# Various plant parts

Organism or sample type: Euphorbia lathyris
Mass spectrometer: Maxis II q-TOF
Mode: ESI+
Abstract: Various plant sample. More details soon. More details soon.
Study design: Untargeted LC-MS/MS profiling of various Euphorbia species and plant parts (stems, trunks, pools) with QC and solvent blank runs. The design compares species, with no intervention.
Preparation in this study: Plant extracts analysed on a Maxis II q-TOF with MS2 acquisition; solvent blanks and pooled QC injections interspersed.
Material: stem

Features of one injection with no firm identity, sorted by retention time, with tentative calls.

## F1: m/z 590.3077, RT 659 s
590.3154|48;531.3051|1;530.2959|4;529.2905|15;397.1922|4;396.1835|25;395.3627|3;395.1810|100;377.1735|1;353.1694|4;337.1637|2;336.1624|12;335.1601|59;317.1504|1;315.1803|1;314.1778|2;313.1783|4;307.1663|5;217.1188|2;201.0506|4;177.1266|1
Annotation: Tentative formulas, best first: C28H49NO10P+ (94% of fragment height).

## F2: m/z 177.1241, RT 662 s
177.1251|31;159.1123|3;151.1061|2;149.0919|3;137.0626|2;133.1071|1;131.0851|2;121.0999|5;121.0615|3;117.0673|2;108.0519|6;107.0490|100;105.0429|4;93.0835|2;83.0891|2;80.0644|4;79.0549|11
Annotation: Tentative formulas, best first: C7H17N2O3+ (43% of fragment height).

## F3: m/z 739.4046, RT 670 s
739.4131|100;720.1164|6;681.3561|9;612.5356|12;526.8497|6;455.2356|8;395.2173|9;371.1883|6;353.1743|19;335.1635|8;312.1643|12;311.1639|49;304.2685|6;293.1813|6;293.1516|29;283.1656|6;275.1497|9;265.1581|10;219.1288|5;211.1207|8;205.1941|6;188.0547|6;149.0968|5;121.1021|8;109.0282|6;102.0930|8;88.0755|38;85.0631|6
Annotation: By mass alone: 121.1021 C9H13+, 102.0930 C5H12NO+, 88.0755 C4H10NO+.

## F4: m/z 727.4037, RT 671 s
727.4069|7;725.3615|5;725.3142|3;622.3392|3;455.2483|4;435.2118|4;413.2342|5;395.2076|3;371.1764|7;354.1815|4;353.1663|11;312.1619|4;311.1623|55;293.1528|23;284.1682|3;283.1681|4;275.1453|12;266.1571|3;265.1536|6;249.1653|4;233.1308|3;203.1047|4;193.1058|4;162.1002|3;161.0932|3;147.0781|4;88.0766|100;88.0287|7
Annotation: By mass alone: 88.0766 C4H10NO+.

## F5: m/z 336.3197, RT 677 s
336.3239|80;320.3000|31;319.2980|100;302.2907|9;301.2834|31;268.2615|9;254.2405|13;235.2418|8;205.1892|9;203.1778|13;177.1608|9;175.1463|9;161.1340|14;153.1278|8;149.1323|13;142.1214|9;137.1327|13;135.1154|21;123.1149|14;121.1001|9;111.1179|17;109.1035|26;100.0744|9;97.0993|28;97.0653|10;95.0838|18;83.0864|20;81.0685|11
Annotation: Neutral losses: H2O + NH3 to 301.2834. By mass alone: 111.1179 C8H15+, 97.0993 C7H13+, 83.0864 C6H11+.

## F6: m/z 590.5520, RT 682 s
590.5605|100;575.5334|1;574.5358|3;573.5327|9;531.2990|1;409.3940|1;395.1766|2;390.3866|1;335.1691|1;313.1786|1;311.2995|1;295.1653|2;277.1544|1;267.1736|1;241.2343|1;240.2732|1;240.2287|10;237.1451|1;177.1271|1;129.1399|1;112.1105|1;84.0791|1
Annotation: By mass alone: 129.1399 C7H17N2+, 112.1105 C7H14N+, 84.0791 C5H10N+.

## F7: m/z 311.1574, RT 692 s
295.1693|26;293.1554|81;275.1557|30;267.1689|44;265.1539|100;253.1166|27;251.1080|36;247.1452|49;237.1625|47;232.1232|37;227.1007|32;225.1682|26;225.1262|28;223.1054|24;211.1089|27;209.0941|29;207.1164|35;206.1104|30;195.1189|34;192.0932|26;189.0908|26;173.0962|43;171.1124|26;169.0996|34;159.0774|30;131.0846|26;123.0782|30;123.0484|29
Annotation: Neutral losses: CO2 to 267.1689, CH2O2 to 265.1539.

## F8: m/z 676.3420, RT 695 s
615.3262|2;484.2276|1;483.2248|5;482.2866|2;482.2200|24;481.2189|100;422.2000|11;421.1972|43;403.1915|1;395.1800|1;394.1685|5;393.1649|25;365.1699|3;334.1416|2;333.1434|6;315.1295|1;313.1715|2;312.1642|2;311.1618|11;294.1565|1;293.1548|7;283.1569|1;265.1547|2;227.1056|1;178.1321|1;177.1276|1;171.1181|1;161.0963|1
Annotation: Ion C39H50NO9+, likely [M+NH4]+ of C39H46O9; structure open. This scan alone may not settle the call. Confidence 0.80.
Annotated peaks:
  293.1548 = C20H21O2+
  311.1618 = C20H23O3+
  393.1649 = C24H25O5+
  421.1972 = C26H29O5+
  481.2189 = C28H33O7+

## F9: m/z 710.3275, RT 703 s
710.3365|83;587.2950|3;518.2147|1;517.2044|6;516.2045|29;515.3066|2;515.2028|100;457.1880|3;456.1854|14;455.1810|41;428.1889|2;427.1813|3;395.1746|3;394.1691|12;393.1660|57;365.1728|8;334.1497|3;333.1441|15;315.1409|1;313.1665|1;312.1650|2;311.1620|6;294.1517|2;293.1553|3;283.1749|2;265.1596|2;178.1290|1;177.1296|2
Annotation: Ion formula probably C40H49NNaO9+. This ion alone may not settle the call. Confidence 0.71.

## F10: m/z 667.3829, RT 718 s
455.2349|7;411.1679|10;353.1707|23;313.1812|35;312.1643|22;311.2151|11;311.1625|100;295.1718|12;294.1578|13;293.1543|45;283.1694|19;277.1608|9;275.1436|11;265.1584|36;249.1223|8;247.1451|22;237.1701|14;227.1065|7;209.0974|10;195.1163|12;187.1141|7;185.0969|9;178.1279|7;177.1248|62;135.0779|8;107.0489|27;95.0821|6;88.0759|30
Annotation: By mass alone: 88.0759 C4H10NO+.

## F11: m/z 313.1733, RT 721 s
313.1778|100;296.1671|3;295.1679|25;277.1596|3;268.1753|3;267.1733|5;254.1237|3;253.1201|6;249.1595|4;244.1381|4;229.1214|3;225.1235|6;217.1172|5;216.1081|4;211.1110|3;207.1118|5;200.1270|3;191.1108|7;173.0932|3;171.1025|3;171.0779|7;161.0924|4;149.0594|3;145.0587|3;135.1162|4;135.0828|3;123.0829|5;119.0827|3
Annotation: Neutral losses: CH2O2 + H2O to 249.1595. By mass alone: 145.0587 C5H9N2O3+.

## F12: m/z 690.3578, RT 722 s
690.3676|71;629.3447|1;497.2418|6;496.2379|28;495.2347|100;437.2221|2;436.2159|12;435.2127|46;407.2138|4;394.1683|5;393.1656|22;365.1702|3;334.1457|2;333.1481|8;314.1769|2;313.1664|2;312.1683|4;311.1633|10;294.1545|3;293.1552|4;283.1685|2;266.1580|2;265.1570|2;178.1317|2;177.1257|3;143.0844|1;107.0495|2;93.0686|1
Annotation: Ion formula probably C38H53NNaO9+. This ion alone may not settle the call. Confidence 0.83.
Annotated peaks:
  293.1552 = C20H21O2+
  690.3676 = C38H53NNaO9+ (precursor)

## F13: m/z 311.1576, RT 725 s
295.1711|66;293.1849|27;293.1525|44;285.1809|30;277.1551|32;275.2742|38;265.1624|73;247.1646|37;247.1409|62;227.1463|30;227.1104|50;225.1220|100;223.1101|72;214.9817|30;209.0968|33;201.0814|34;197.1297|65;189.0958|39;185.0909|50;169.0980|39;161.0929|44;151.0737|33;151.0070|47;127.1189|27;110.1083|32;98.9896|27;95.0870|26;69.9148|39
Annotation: Ion formula probably C18H24NaO3+. Possibly formed in the source.

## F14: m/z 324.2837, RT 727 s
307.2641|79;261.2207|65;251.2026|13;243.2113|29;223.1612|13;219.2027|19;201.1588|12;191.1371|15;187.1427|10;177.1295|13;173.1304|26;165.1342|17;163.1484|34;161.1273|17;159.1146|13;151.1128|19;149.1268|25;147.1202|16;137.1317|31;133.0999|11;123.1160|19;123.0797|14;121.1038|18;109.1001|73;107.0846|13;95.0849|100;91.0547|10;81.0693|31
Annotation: By mass alone: 149.1268 C6H17N2O2+.

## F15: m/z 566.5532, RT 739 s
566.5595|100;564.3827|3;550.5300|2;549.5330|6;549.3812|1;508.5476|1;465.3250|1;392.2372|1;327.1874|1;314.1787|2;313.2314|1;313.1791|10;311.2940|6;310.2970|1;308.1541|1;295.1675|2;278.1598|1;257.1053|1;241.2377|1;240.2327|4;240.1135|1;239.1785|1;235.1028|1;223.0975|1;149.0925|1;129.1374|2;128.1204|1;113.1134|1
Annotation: By mass alone: 129.1374 C7H17N2+.

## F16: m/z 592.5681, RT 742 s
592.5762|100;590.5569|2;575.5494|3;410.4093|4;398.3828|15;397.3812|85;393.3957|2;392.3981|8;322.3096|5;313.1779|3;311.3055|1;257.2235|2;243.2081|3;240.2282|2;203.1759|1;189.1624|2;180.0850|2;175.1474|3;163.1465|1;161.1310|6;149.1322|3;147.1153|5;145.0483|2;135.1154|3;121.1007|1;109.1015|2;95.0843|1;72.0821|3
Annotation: Tentative formulas, best first: C38H74NO3+ (62% of fragment height).

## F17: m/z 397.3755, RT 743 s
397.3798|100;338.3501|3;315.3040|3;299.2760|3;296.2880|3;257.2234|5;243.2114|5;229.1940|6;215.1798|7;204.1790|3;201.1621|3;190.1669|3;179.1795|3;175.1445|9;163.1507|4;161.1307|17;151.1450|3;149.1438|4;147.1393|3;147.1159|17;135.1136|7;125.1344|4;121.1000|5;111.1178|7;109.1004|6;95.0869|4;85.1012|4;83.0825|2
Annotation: By mass alone: 147.1393 C8H19O2+, 111.1178 C8H15+, 95.0869 C7H11+, 85.1012 C6H13+.

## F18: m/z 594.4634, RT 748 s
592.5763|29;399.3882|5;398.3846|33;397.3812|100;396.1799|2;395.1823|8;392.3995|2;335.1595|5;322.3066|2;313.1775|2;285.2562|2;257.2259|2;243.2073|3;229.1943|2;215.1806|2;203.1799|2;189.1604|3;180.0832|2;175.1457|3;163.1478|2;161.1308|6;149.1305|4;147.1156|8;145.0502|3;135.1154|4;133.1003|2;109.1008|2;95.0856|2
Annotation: [M+NH4]+ of C35H58O6; a weak lead is Stigmasterol glucoside, CCC(C=CC(C)C1CCC2C3CC=C4CC(OC5OC(CO)C(O)C(O)C5O)CCC4(C)C3CCC12C)C(C)C or something close to it. The selected precursor is its M+2 isotope peak. Confidence 0.68.

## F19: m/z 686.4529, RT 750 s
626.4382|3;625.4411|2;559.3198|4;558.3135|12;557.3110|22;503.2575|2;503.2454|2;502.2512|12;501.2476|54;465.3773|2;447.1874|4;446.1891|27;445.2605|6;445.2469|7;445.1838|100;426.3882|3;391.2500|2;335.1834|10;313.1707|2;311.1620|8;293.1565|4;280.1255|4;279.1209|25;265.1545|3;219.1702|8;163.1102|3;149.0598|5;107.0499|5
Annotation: Ion formula probably C40H64NO8+. Confidence 0.61.
Annotated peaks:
  107.0499 = C7H7O+
  149.0598 = C9H9O2+
  279.1209 = C15H19O5+
  311.1620 = C20H23O3+
  335.1834 = C19H27O5+
  445.1838 = C24H29O8+
  445.2605 = C26H37O6+
  501.2476 = C28H37O8+
  557.3110 = C32H45O8+
Ranked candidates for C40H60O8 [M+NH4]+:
  CC(C)(C)c1cc(CCC(=O)OCC2(COC(=O)CCc3cc(C(C)(C)C)c(O)c(C(C)(C)C)c3)COCOC2)cc(C(C)(C)C)c1O (in silico) (20%)
  not listed (80%)
